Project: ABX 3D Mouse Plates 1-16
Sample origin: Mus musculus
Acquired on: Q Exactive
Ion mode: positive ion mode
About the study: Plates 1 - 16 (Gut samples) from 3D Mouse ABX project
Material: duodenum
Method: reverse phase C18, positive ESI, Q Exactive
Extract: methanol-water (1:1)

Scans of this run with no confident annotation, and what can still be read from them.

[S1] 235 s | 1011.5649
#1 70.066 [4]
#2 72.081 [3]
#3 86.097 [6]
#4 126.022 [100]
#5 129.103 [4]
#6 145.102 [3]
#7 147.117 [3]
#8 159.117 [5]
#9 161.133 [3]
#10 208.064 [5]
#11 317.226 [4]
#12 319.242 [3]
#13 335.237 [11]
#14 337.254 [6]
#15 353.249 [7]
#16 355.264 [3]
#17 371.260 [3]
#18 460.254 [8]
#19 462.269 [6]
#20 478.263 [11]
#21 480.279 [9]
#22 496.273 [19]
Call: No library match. Formula: undetermined. Small ions: 159.117 C12H15+, 86.097 C5H12N+.

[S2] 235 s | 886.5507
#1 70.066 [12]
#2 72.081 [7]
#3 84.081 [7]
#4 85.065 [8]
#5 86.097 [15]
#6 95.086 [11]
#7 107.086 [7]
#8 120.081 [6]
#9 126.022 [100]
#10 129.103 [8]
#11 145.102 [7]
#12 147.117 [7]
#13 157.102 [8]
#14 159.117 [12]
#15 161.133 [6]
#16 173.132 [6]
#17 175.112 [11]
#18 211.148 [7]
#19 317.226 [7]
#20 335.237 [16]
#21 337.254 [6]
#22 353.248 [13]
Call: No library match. Formula: undetermined. Small ions: 173.132 C13H17+, 161.133 C12H17+, 159.117 C12H15+, 157.102 C12H13+, 147.117 C11H15+, 145.102 C11H13+, 120.081 C8H10N+, 107.086 C8H11+, 95.086 C7H11+, 86.097 C5H12N+, 85.065 C5H9O+, 84.081 C5H10N+, 72.081 C4H10N+, 70.066 C4H8N+.

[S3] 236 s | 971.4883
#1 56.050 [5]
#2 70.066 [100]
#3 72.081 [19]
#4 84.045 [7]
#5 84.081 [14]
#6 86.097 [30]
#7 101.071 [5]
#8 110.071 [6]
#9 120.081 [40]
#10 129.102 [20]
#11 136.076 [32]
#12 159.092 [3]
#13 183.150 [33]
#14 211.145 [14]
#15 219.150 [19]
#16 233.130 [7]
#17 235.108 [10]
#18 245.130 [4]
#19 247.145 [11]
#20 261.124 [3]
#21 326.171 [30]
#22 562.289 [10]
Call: Ion C50H67N8O12+, likely [M+H]+ of C50H66N8O12; structure open.
Assigned peaks: 56.050 = C3H6N+ | 70.066 = C4H8N+ | 72.081 = C4H10N+ | 84.045 = C4H6NO+ | 84.081 = C5H10N+ | 86.097 = C5H12N+ | 101.071 = C4H9N2O+ | 110.071 = C5H8N3+ | 120.081 = C8H10N+ | 136.076 = C8H10NO+ | 183.150 = C10H19N2O+ | 211.145 = C11H19N2O2+ | 219.150 = C13H19N2O+ | 233.130 = C13H17N2O2+ | 235.108 = C12H15N2O3+ | 247.145 = C14H19N2O2+ | 326.171 = C15H24N3O5+

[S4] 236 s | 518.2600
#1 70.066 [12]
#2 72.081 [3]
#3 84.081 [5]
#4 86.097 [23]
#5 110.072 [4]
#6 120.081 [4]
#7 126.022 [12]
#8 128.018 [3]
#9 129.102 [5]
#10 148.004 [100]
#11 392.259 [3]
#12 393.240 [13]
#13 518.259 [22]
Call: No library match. Formula: undetermined. Small ions: 86.097 C5H12N+, 70.066 C4H8N+.

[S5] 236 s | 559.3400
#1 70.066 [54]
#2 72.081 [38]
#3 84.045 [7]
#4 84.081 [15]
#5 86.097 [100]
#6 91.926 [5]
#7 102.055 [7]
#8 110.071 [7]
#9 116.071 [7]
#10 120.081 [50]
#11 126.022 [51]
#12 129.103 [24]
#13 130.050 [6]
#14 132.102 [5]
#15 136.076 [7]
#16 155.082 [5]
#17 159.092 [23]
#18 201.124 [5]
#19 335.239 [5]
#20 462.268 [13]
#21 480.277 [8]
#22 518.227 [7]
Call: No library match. Formula: undetermined. Small ions: 159.092 C10H11N2+, 136.076 C8H10NO+, 132.102 C6H14NO2+, 130.050 C5H8NO3+, 120.081 C8H10N+, 116.071 C5H10NO2+, 110.071 C5H8N3+, 102.055 C4H8NO2+, 86.097 C5H12N+, 84.081 C5H10N+, 84.045 C4H6NO+, 72.081 C4H10N+, 70.066 C4H8N+. Possible markers: 159.092 (tryptophan immonium), 120.081 (phenylalanine immonium), 86.097 (leucine or isoleucine immonium).

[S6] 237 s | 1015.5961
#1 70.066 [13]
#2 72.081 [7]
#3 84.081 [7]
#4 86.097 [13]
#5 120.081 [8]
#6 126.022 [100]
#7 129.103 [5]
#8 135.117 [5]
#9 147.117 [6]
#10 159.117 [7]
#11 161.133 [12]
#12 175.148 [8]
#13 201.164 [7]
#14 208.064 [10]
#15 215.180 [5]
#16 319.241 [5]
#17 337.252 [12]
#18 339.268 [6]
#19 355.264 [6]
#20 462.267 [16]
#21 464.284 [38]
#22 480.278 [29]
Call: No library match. Formula: undetermined. Small ions: 161.133 C12H17+, 159.117 C12H15+, 147.117 C11H15+, 135.117 C10H15+, 120.081 C8H10N+, 86.097 C5H12N+, 84.081 C5H10N+, 72.081 C4H10N+, 70.066 C4H8N+.

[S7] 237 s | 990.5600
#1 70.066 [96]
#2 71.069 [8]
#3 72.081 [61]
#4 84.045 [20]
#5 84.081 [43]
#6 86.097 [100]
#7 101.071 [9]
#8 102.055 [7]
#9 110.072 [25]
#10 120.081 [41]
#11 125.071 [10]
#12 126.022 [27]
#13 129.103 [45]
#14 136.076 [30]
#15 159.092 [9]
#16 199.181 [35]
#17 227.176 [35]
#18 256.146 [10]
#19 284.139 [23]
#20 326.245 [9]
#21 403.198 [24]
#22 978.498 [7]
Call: Ion C51H76N9O11+, likely [M+H]+ of C51H75N9O11; structure open. Likely class: Polypeptides.
Assigned peaks: 70.066 = C4H8N+ | 72.081 = C4H10N+ | 84.045 = C4H6NO+ | 84.081 = C5H10N+ | 86.097 = C5H12N+ | 101.071 = C4H9N2O+ | 102.055 = C4H8NO2+ | 110.072 = C5H8N3+ | 120.081 = C8H10N+ | 125.071 = C6H9N2O+ | 136.076 = C8H10NO+ | 159.092 = C10H11N2+ | 199.181 = C11H23N2O+ | 227.176 = C12H23N2O2+ | 284.139 = C16H18N3O2+

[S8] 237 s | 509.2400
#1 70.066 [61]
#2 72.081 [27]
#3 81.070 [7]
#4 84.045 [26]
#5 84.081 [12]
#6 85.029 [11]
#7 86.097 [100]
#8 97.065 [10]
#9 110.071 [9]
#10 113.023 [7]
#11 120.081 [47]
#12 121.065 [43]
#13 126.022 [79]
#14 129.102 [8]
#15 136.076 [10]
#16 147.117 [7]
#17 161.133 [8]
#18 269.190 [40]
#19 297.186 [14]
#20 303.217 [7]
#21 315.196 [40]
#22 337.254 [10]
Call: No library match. Candidate ion formulas, none certain: C27H33N4O6+ (score 0.13, explains 100%). Small ions: 161.133 C12H17+, 147.117 C11H15+, 121.065 C8H9O+, 120.081 C8H10N+, 113.023 C5H5O3+, 110.071 C5H8N3+, 97.065 C6H9O+, 86.097 C5H12N+, 85.029 C4H5O2+, 84.081 C5H10N+, 84.045 C4H6NO+, 81.070 C6H9+, 72.081 C4H10N+, 70.066 C4H8N+. Possible markers: 120.081 (phenylalanine immonium), 86.097 (leucine or isoleucine immonium), 84.045 (glutamate or glutamine fragment).

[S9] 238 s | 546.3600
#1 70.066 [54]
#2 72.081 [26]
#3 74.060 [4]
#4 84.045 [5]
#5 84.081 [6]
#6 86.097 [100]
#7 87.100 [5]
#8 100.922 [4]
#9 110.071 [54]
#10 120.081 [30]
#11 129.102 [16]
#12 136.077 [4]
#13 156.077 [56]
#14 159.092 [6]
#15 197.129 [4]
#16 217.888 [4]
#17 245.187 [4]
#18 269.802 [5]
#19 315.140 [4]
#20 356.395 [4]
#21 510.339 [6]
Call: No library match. Formula: undetermined. Small ions: 159.092 C10H11N2+, 156.077 C6H10N3O2+, 120.081 C8H10N+, 110.071 C5H8N3+, 86.097 C5H12N+, 84.081 C5H10N+, 72.081 C4H10N+, 70.066 C4H8N+. Possible markers: 120.081 (phenylalanine immonium), 110.071 (histidine immonium), 86.097 (leucine or isoleucine immonium).

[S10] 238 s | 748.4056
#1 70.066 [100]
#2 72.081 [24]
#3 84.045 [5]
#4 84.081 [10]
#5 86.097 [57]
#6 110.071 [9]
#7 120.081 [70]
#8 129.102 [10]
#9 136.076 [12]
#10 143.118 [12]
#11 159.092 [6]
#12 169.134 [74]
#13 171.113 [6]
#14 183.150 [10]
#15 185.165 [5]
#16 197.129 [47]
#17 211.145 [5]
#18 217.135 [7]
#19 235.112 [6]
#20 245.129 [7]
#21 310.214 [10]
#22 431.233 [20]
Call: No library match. Formula: undetermined. Small ions: 171.113 C8H15N2O2+, 169.134 C9H17N2O+, 159.092 C10H11N2+, 143.118 C7H15N2O+, 136.076 C8H10NO+, 120.081 C8H10N+, 110.071 C5H8N3+, 86.097 C5H12N+, 84.081 C5H10N+, 84.045 C4H6NO+, 72.081 C4H10N+, 70.066 C4H8N+. Possible markers: 120.081 (phenylalanine immonium), 86.097 (leucine or isoleucine immonium), 70.066 (proline immonium).

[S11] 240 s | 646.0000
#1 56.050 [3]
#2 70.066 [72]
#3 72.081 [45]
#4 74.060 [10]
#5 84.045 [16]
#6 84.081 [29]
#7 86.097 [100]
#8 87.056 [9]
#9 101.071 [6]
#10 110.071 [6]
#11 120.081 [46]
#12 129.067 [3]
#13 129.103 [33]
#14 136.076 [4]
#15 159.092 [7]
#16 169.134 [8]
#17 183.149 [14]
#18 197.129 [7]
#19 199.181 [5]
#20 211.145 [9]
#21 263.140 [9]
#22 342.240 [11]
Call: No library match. Formula: undetermined. Small ions: 169.134 C9H17N2O+, 159.092 C10H11N2+, 120.081 C8H10N+, 110.071 C5H8N3+, 101.071 C4H9N2O+, 87.056 C3H7N2O+, 86.097 C5H12N+, 84.081 C5H10N+, 84.045 C4H6NO+, 74.060 C3H8NO+, 72.081 C4H10N+, 70.066 C4H8N+. Possible markers: 120.081 (phenylalanine immonium), 86.097 (leucine or isoleucine immonium), 84.081 (lysine or pipecolate immonium).

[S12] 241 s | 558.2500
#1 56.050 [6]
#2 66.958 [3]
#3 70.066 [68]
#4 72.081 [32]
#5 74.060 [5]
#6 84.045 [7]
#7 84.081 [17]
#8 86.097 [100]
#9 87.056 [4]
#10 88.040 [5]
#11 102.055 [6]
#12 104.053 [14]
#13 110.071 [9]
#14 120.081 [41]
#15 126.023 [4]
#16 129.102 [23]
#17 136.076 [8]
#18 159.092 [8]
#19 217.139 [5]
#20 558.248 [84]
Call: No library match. Candidate ion formulas, none certain: C21H40N3O14+ (score 0.45, explains 86%). Small ions: 159.092 C10H11N2+, 136.076 C8H10NO+, 120.081 C8H10N+, 110.071 C5H8N3+, 102.055 C4H8NO2+, 86.097 C5H12N+, 84.081 C5H10N+, 84.045 C4H6NO+, 74.060 C3H8NO+, 72.081 C4H10N+, 70.066 C4H8N+, 56.050 C3H6N+. Possible markers: 120.081 (phenylalanine immonium), 86.097 (leucine or isoleucine immonium), 84.081 (lysine or pipecolate immonium).

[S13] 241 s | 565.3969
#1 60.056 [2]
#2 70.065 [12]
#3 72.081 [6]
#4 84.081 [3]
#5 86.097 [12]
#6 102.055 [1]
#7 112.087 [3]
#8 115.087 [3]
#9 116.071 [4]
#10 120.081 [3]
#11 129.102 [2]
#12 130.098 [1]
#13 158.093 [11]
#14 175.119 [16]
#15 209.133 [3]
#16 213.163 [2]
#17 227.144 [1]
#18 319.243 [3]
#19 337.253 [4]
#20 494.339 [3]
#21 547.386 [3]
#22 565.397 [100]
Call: [M+H]+ of C30H52N4O6; a weak lead is Arg-CA, CC(CCC(=O)NC(CCCNC(=N)N)C(=O)O)C1CCC2C3C(O)CC4CC(O)CCC4(C)C3CC(O)C12C or something close to it. Likely class: Steroids and steroid derivatives.
Assigned peaks: 70.065 = C4H8N+ | 72.081 = C4H10N+ | 84.081 = C5H10N+ | 86.097 = C5H12N+ | 102.055 = C4H8NO2+ | 112.087 = C5H10N3+ | 115.087 = C5H11N2O+ | 116.071 = C5H10NO2+ | 120.081 = C8H10N+ | 130.098 = C5H12N3O+ | 158.093 = C6H12N3O2+ | 175.119 = C6H15N4O2+ | 209.133 = C16H17+ | 213.163 = C16H21+ | 227.144 = C16H19O+ | 494.339 = C30H44N3O3+ (H9NO3 lost) | 547.386 = C30H51N4O5+ (H2O lost) | 565.397 = precursor

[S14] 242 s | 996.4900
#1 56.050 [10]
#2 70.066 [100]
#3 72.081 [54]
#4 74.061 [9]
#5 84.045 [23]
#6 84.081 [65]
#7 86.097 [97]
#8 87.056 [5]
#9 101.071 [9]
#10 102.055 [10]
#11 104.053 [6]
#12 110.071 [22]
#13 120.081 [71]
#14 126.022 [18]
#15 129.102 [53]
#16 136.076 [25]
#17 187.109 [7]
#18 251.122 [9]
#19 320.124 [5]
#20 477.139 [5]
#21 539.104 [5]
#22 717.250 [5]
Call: Ion formula probably C52H79NNaO12S2+. This ion alone may not settle the call.
Assigned peaks: 56.050 = C3H6N+ | 70.066 = C4H8N+ | 72.081 = C4H10N+ | 74.061 = C3H8NO+ | 84.045 = C4H6NO+ | 84.081 = C5H10N+ | 86.097 = C5H12N+ | 102.055 = C4H8NO2+ | 104.053 = C4H10NS+ | 120.081 = C8H10N+ | 126.022 = C2H8NO3S+ | 136.076 = C8H10NO+ | 187.109 = C11H16NaO+

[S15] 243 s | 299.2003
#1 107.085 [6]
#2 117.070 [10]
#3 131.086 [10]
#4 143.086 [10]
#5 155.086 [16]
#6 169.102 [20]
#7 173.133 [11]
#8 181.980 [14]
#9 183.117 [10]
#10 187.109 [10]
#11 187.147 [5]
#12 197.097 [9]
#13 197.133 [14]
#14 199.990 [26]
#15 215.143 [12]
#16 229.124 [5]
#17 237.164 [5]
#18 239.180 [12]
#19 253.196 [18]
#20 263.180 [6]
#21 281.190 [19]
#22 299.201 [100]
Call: The ion is C20H27O2+.
Assigned peaks: 107.085 = C8H11+ (C12H16O2 lost) | 117.070 = C9H9+ (C11H18O2 lost) | 131.086 = C10H11+ (C10H16O2 lost) | 143.086 = C11H11+ (C9H16O2 lost) | 155.086 = C12H11+ (C8H16O2 lost) | 169.102 = C13H13+ (C7H14O2 lost) | 173.133 = C13H17+ (C7H10O2 lost) | 183.117 = C14H15+ (C6H12O2 lost) | 187.147 = C14H19+ (C6H8O2 lost) | 197.097 = C14H13O+ (C6H14O lost) | 197.133 = C15H17+ (C5H10O2 lost) | 215.143 = C15H19O+ (C5H8O lost) | 229.124 = C15H17O2+ (C5H10 lost) | 237.164 = C18H21+ (C2H6O2 lost) | 239.180 = C18H23+ (C2H4O2 lost) | 253.196 = C19H25+ (CH2O2 lost) | 263.180 = C20H23+ (2 H2O lost) | 281.190 = C20H25O+ (H2O lost) | 299.201 = precursor

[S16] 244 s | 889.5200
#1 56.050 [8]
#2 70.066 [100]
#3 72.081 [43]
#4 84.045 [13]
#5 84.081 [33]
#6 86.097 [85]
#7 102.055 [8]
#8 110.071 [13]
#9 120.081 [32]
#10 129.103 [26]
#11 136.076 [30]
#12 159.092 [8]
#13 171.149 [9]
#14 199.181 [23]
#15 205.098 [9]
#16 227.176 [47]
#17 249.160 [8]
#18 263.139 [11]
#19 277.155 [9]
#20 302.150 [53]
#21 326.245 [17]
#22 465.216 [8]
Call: [M+H]+ of C47H68N8O9; a weak lead is CC(C)CC(N)C(=O)NC(CC(C)C)C(=O)NC(C(=O)NC(C(=O)NC(Cc1ccc(O)cc1)C(=O)N1CCCC1C(=O)NC(Cc1c[nH]c2ccccc12)C(=O)O)C(C)C)C(C)C or something close to it.
Assigned peaks: 56.050 = C3H6N+ | 70.066 = C4H8N+ | 72.081 = C4H10N+ | 84.045 = C4H6NO+ | 84.081 = C5H10N+ | 86.097 = C5H12N+ | 102.055 = C4H8NO2+ | 110.071 = C5H8N3+ | 120.081 = C8H10N+ | 136.076 = C8H10NO+ | 159.092 = C10H11N2+ | 171.149 = C9H19N2O+ | 199.181 = C11H23N2O+ | 205.098 = C11H13N2O2+ | 227.176 = C12H23N2O2+ | 249.160 = C14H21N2O2+ | 263.139 = C14H19N2O3+ | 277.155 = C15H21N2O3+ | 302.150 = C16H20N3O3+ | 326.245 = C17H32N3O3+
Chance of each structure for C47H68N8O9 [M+H]+: CC(C)CC(N)C(=O)NC(CC(C)C)C(=O)NC(C(=O)NC(C(=O)NC(Cc1ccc(O)cc1)C(=O)N1CCCC1C(=O)NC(Cc1c[nH]c2ccccc12)C(=O)O)C(C)C)C(C)C (0.62) | something else (0.38)

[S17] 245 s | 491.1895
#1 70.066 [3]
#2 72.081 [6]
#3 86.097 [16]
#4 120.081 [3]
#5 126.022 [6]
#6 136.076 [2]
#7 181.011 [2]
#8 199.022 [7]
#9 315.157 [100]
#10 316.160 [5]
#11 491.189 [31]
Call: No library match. Formula: undetermined. Losses from the precursor: C6H8O6 to 315.157. Small ions: 86.097 C5H12N+, 72.081 C4H10N+. Possible markers: 86.097 (leucine or isoleucine immonium).

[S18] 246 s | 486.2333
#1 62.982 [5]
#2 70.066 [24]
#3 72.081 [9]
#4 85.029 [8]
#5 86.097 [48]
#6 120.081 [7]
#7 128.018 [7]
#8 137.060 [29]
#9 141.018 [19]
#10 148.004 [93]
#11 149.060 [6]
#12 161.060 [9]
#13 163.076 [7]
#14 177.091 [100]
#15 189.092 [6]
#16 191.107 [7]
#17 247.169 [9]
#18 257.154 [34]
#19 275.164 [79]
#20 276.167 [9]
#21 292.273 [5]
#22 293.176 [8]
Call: The ion is C23H36NO10+. A better scan would help confirm this.
Assigned peaks: 85.029 = C4H5O2+ | 137.060 = C8H9O2+ | 141.018 = C6H5O4+ | 149.060 = C9H9O2+ | 161.060 = C10H9O2+ | 163.076 = C10H11O2+ | 177.091 = C11H13O2+ | 189.092 = C12H13O2+ | 191.107 = C12H15O2+ | 247.169 = C16H23O2+ | 257.154 = C17H21O2+ | 275.164 = C17H23O3+ | 293.176 = C17H25O4+ (C6H11NO6 lost)

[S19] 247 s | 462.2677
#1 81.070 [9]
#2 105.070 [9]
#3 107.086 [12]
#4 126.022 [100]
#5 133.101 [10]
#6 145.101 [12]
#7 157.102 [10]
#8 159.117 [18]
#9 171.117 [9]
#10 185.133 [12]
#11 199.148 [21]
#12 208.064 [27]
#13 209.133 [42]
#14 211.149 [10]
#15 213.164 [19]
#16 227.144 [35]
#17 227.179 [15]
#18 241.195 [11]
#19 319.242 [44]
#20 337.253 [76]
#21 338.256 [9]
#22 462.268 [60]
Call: Ion formula probably C26H40NO4S+.
Assigned peaks: 81.070 = C6H9+ | 105.070 = C8H9+ | 107.086 = C8H11+ | 126.022 = C2H8NO3S+ | 133.101 = C10H13+ | 145.101 = C11H13+ | 157.102 = C12H13+ | 159.117 = C12H15+ | 171.117 = C13H15+ | 185.133 = C14H17+ | 199.148 = C15H19+ | 208.064 = C7H14NO4S+ | 209.133 = C16H17+ | 211.149 = C16H19+ | 213.164 = C16H21+ | 227.144 = C16H19O+ | 241.195 = C18H25+ | 319.242 = C24H31+ (C2H9NO4S lost) | 337.253 = C24H33O+ (C2H7NO3S lost) | 462.268 = precursor

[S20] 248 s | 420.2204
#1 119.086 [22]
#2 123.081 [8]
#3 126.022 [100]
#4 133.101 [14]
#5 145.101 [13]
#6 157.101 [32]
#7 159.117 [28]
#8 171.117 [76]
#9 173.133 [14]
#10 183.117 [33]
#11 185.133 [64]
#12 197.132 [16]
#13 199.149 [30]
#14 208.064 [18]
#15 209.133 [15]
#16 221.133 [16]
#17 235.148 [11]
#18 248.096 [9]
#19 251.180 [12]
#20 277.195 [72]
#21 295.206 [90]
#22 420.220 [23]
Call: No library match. Candidate ion formulas, none certain: C23H34NO4S+ (score 0.88, explains 96%). Top candidate: [M+H]+ of C23H33NO4S. Under C23H34NO4S+: peaks explained: 295.206 C21H27O+, 277.195 C21H25+, 251.180 C19H23+, 248.096 C10H18NO4S+, 235.148 C18H19+, 221.133 C17H17+, 209.133 C16H17+, 208.064 C7H14NO4S+, 199.149 C15H19+, 197.132 C15H17+, 185.133 C14H17+, 183.117 C14H15+, 173.133 C13H17+, 171.117 C13H15+, 159.117 C12H15+, 157.101 C12H13+, 145.101 C11H13+, 133.101 C10H13+, 126.022 C2H8NO3S+, 123.081 C8H11O+, 119.086 C9H11+.

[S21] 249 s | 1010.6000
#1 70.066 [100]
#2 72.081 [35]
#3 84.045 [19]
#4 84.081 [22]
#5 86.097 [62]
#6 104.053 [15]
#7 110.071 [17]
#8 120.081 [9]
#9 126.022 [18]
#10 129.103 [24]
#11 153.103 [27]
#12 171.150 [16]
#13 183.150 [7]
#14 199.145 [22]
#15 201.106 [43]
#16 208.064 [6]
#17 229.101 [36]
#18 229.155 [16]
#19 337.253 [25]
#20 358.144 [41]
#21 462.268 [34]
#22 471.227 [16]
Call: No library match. Formula: undetermined. Small ions: 171.150 C9H19N2O+, 153.103 C8H13N2O+, 120.081 C8H10N+, 110.071 C5H8N3+, 86.097 C5H12N+, 84.081 C5H10N+, 84.045 C4H6NO+, 72.081 C4H10N+, 70.066 C4H8N+. Possible markers: 110.071 (histidine immonium), 86.097 (leucine or isoleucine immonium), 84.081 (lysine or pipecolate immonium).

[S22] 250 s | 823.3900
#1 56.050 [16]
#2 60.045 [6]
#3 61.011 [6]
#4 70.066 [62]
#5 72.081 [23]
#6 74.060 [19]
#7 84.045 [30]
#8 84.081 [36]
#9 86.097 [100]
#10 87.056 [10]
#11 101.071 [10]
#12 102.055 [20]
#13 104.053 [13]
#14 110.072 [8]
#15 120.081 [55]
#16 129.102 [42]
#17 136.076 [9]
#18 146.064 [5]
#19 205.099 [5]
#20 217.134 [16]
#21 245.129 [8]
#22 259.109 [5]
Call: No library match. Formula: undetermined. Small ions: 136.076 C8H10NO+, 120.081 C8H10N+, 110.072 C5H8N3+, 102.055 C4H8NO2+, 101.071 C4H9N2O+, 87.056 C3H7N2O+, 86.097 C5H12N+, 84.081 C5H10N+, 84.045 C4H6NO+, 74.060 C3H8NO+, 72.081 C4H10N+, 70.066 C4H8N+, 60.045 C2H6NO+, 56.050 C3H6N+. Possible markers: 120.081 (phenylalanine immonium), 86.097 (leucine or isoleucine immonium), 84.081 (lysine or pipecolate immonium).
